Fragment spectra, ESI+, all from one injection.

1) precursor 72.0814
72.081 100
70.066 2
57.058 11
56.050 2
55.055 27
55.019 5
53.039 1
C4H10N+; most likely C4H9N as [M+H]+. No structure assigned. Confidence 0.90. Observed at 642 s.
Possible structures (probability): 24% Pyrrolidine, C1CCNC1 as [M+H]+; 5% 1-amino-2-methylpropan-2-ol, CC(C)(O)CN as [M+H-H2O]+; 71% something else
Peaks: 55.055 C4H7+; 56.050 C3H6N+; 72.081 C4H10N+ (precursor)

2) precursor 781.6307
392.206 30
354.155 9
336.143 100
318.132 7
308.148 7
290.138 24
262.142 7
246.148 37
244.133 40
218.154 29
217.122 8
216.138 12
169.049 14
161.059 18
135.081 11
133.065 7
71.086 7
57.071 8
Fragments with one fitting formula: 71.086 C5H11+, 57.071 C4H9+. Observed at 642 s.

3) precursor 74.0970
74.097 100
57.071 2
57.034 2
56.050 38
Ion formula probably C4H12N+. Observed at 643 s.

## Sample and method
Instrument: Q Exactive Plus
Study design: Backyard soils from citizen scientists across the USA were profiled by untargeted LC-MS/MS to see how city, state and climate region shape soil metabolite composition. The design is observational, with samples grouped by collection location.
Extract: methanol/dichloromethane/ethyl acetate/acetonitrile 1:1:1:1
Material: backyard soil
Setting: city: Binger
State: OK
Method: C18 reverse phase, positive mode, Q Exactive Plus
Title: Universtiy of Oklahoma USA soils 2019
Tags: soil, citizen science
Accession: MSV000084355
